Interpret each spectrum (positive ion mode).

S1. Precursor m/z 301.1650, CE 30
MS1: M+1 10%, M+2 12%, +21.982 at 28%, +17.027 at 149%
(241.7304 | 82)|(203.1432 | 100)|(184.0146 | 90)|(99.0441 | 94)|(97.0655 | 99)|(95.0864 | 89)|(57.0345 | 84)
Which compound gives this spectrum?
Best ion formula, uncertain: C15H25O6+. Another ion of the same compound would help confirm this. Observed at 255 s.
Peaks:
  m/z 99.0441 C5H7O2+
  m/z 97.0655 C6H9O+
  m/z 95.0864 C7H11+
  m/z 57.0345 C3H5O+

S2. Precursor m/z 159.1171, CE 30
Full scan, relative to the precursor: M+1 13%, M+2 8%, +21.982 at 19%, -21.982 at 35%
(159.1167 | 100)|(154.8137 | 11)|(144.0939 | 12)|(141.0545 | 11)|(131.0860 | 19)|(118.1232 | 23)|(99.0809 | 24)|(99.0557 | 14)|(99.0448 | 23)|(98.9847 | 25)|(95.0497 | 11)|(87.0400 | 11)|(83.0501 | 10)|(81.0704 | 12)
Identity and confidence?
Best ion formula, uncertain: C12H15+. The call may need more than this one scan. Much of the strong signal is not assigned to this ion. Observed at 255 s.

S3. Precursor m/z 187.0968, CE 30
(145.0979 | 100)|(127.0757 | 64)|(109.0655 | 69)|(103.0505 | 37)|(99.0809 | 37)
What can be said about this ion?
Composition C9H15O4+; not identified further. Another ion of the same compound would help confirm this. The spectrum may be mixed. Observed at 255 s.
Peaks:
  m/z 127.0757 C7H11O2+
  m/z 109.0655 C7H9O+
  m/z 99.0809 C6H11O+

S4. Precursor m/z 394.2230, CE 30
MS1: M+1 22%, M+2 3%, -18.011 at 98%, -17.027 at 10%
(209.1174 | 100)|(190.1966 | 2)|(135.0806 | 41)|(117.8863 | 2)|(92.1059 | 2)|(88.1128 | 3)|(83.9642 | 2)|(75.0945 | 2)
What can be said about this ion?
Composition C21H32NO6+; not identified further. A better scan would help confirm this. Observed at 255 s.

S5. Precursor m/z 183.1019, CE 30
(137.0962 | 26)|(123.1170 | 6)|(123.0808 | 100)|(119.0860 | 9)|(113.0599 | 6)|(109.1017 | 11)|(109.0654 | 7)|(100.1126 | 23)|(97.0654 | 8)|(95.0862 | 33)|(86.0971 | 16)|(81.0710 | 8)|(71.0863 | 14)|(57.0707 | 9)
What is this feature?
Mass differences fit C2H4O2 to 123.0808. Low-mass fragments fit 123.1170 C9H15+, 123.0808 C8H11O+, 119.0860 C9H11+, 109.1017 C8H13+, 109.0654 C7H9O+, 97.0654 C6H9O+, 95.0862 C7H11+, 81.0710 C6H9+, 71.0863 C5H11+, 57.0707 C4H9+. The spectrum may be mixed. Observed at 255 s.

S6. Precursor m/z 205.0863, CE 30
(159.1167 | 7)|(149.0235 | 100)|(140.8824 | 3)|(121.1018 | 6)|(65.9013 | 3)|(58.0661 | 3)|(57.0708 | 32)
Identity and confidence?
[M+H-H2O]+ of C12H14O4; a weak lead is Monobutyl phthalate, CCCCOC(=O)c1ccccc1C(=O)O or something close to it. Class: Benzene and substituted derivatives. The spectrum may be mixed. Observed at 256 s.
Possible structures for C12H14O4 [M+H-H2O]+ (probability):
  Monobutyl phthalate, CCCCOC(=O)c1ccccc1C(=O)O (48%)
  other (52%)
Peaks:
  m/z 149.0235 C8H5O3+
  m/z 121.1018 C9H13+
  m/z 57.0708 C4H9+

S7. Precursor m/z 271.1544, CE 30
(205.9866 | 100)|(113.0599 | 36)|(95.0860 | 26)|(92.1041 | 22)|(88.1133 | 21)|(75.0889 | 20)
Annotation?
Best ion formula, uncertain: C14H23O5+. Another ion of the same compound would help confirm this. Much of the strong signal is not assigned to this ion. The spectrum may be mixed. Observed at 256 s.

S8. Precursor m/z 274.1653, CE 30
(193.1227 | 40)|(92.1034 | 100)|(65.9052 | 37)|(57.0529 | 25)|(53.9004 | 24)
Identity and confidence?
Composition C13H24NO5+; not identified further. A better scan would help confirm this. Much of the strong signal is not assigned to this ion. The spectrum may be mixed. Observed at 256 s.

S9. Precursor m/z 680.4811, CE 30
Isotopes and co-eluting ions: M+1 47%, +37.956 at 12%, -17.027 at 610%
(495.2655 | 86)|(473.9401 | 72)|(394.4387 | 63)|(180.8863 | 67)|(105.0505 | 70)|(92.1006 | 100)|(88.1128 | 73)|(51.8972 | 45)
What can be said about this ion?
Composition C42H67NO4P+; not identified further. Another ion of the same compound would help confirm this. Much of the strong signal is not assigned to this ion. Observed at 256 s.

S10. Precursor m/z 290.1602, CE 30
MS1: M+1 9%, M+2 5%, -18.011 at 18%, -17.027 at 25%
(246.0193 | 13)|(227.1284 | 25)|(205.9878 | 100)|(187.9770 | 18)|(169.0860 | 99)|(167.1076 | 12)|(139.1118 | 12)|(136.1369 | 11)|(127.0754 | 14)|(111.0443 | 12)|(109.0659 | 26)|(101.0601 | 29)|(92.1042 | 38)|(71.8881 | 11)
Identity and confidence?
Best ion formula, uncertain: C13H24NO6+. The call may need more than this one scan. Observed at 257 s.
Peaks:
  m/z 227.1284 C12H19O4+
  m/z 169.0860 C9H13O3+
  m/z 167.1076 C10H15O2+
  m/z 139.1118 C9H15O+
  m/z 127.0754 C7H11O2+
  m/z 111.0443 C6H7O2+
  m/z 109.0659 C7H9O+
  m/z 101.0601 C5H9O2+

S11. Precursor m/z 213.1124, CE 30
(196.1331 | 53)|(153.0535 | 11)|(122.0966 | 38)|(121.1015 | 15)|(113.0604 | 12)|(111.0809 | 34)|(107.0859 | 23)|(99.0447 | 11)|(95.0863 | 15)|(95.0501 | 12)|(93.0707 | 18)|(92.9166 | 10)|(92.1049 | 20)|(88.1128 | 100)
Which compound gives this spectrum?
Best ion formula, uncertain: C11H17O4+. The call may need more than this one scan. Much of the strong signal is not assigned to this ion. The spectrum may be mixed. Observed at 257 s.

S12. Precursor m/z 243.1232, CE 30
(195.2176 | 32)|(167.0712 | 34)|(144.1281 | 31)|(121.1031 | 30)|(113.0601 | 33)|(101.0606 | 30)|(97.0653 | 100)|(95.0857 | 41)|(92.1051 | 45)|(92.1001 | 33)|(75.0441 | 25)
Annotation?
Mass differences fit C6H10O4 to 97.0653. Low-mass fragments fit 113.0601 C6H9O2+, 101.0606 C5H9O2+, 97.0653 C6H9O+, 95.0857 C7H11+, 75.0441 C3H7O2+. The spectrum may be mixed. Observed at 257 s.

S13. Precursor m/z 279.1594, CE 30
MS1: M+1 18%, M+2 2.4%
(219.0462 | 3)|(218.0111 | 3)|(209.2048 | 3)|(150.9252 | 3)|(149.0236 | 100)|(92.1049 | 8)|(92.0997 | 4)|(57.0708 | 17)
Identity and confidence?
[M+H]+ of C16H22O4; a weak lead is Dibutyl phthalate, CCCCOC(=O)c1ccccc1C(=O)OCCCC or something close to it. Class: Benzene and substituted derivatives. Observed at 258 s.
Possible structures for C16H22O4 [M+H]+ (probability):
  Dibutyl phthalate, CCCCOC(=O)c1ccccc1C(=O)OCCCC (53%)
  Diisobutyl phthalate, CC(C)COC(=O)c1ccccc1C(=O)OCC(C)C (16%)
  MEHP, CCCCC(CC)COC(=O)c1ccccc1C(=O)O (5%)
  other (26%)
Peaks:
  m/z 149.0236 C8H5O3+
  m/z 57.0708 C4H9+

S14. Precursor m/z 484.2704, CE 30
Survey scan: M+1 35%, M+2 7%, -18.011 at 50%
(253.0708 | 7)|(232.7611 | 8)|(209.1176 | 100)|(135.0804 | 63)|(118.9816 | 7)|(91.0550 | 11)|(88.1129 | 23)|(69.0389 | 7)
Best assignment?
Best ion formula, uncertain: C28H38NO6+. Another ion of the same compound would help confirm this. Observed at 258 s.
Peaks:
  m/z 209.1176 C12H17O3+
  m/z 135.0804 C9H11O+
  m/z 91.0550 C7H7+
  m/z 88.1129 C5H14N+

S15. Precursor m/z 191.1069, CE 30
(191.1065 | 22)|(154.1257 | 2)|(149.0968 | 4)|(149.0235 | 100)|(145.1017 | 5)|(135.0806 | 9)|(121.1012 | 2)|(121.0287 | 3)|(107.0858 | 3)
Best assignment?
Composition C12H15O2+; not identified further. Another ion of the same compound would help confirm this. Much of the strong signal is not assigned to this ion. The spectrum may be mixed. Observed at 258 s.

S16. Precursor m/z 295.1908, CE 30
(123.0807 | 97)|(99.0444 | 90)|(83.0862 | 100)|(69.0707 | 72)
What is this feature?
Best ion formula, uncertain: C17H27O4+. The spectrum may be mixed. Observed at 258 s.
Peaks:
  m/z 123.0807 C8H11O+
  m/z 99.0444 C5H7O2+
  m/z 83.0862 C6H11+
  m/z 69.0707 C5H9+

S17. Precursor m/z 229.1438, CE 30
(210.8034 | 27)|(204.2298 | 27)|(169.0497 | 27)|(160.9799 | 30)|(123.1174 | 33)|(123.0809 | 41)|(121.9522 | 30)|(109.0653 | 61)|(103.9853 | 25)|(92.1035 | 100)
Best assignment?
Composition C12H21O4+; not identified further. A better scan would help confirm this. Much of the strong signal is not assigned to this ion. The spectrum may be mixed. Observed at 259 s.

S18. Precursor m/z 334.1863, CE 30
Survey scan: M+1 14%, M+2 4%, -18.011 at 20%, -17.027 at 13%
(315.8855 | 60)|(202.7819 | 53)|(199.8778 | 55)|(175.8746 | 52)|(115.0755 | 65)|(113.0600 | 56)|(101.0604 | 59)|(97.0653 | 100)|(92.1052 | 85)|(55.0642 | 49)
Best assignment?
Best ion formula, uncertain: C15H28NO7+. A better scan would help confirm this. Much of the strong signal is not assigned to this ion. Observed at 259 s.

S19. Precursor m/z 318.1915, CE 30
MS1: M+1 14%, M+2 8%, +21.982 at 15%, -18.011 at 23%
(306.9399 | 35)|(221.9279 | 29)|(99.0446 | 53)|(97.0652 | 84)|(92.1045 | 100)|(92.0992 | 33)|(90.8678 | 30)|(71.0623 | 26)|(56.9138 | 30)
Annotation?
Best ion formula, uncertain: C15H28NO6+. A better scan would help confirm this. Much of the strong signal is not assigned to this ion. Observed at 259 s.

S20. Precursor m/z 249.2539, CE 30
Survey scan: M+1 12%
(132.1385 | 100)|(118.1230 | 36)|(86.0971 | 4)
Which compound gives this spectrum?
Low-mass fragments fit 132.1385 C7H18NO+, 118.1230 C6H16NO+. Observed at 262 s.

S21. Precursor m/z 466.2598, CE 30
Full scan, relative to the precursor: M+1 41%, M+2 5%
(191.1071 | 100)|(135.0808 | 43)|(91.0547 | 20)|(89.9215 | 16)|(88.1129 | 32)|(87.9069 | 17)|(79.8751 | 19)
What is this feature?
Composition C28H36NO5+; not identified further. Class: Benzene and substituted derivatives. A better scan would help confirm this. Observed at 262 s.
Peaks:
  m/z 191.1071 C12H15O2+
  m/z 135.0808 C9H11O+
  m/z 91.0547 C7H7+

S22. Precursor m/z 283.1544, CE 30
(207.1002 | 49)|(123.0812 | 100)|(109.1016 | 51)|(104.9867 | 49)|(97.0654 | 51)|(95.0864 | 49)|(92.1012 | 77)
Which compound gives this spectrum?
Best ion formula, uncertain: C15H23O5+. The spectrum may be mixed. Observed at 262 s.
Peaks:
  m/z 123.0812 C8H11O+
  m/z 109.1016 C8H13+
  m/z 97.0654 C6H9O+
  m/z 95.0864 C7H11+

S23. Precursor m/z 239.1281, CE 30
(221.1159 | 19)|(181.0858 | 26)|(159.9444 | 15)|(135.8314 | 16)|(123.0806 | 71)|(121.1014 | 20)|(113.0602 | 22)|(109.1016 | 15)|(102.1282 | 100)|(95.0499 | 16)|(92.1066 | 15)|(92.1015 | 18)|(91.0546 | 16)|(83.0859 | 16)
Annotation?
Composition C13H19O4+; not identified further. May be an in-source fragment. The spectrum may be mixed. Observed at 262 s.

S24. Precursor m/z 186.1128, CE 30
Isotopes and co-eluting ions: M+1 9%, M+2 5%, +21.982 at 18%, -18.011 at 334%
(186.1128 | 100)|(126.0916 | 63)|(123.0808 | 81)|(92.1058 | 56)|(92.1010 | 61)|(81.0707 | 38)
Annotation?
Best ion formula, uncertain: C9H16NO3+. A better scan would help confirm this. Observed at 262 s.
Peaks:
  m/z 186.1128 C9H16NO3+ precursor
  m/z 126.0916 C7H12NO+
  m/z 123.0808 C8H11O+
  m/z 81.0707 C6H9+

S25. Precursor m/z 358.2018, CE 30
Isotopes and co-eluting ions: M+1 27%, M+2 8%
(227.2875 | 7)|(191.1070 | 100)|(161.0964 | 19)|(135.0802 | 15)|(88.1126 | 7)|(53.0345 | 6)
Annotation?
Likely Bisphenol A diglycidyl ether, CC(C)(c1ccc(OCC2CO2)cc1)c1ccc(OCC2CO2)cc1 (C21H24O4, [M+NH4]+). Class: Benzene and substituted derivatives. Observed at 263 s.
Possible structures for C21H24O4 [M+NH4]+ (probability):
  Bisphenol A diglycidyl ether, CC(C)(c1ccc(OCC2CO2)cc1)c1ccc(OCC2CO2)cc1 (89%)
  other (11%)
Peaks:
  m/z 191.1070 C12H15O2+ (*C(C)(C)c1ccc(OCC2CO2)cc1)
  m/z 161.0964 C11H13O+
  m/z 135.0802 C9H11O+

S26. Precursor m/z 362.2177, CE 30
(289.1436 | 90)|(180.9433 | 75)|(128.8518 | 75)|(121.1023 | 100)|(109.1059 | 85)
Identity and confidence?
Best ion formula, uncertain: C17H32NO7+. A better scan would help confirm this. Much of the strong signal is not assigned to this ion. The spectrum may be mixed. Observed at 264 s.

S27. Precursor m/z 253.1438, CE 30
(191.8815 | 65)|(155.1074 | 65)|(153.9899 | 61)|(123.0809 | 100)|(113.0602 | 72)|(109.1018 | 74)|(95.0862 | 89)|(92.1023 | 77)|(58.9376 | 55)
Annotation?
Best ion formula, uncertain: C14H21O4+. The spectrum may be mixed. Observed at 264 s.
Possible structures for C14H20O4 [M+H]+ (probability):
  CC1=CCC(C(=O)OC2C(=O)OCC2(C)C)CC1 (12%)
  other (88%)
Peaks:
  m/z 155.1074 C9H15O2+
  m/z 123.0809 C8H11O+
  m/z 113.0602 C6H9O2+
  m/z 109.1018 C8H13+
  m/z 95.0862 C7H11+

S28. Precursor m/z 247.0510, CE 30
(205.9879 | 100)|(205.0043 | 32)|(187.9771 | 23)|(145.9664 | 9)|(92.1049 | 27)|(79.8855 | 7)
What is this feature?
Likely inorganic or metal-containing ion. The spectrum may be mixed. Observed at 264 s.

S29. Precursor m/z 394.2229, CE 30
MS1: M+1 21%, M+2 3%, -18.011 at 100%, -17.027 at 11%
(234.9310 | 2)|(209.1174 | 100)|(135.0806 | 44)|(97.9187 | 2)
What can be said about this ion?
[M+NH4]+ of C21H28O6: Bisphenol A bis(2,3-dihydroxypropyl) ether, CC(C)(c1ccc(OCC(O)CO)cc1)c1ccc(OCC(O)CO)cc1. Observed at 264 s.

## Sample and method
Organism: Homo sapiens
MS platform: Thermo Q Exactive Orbitrap
Extract: methanol
Strain: A375
Method: positive ion mode, C18 reversed phase
Material: melanoma cells
Run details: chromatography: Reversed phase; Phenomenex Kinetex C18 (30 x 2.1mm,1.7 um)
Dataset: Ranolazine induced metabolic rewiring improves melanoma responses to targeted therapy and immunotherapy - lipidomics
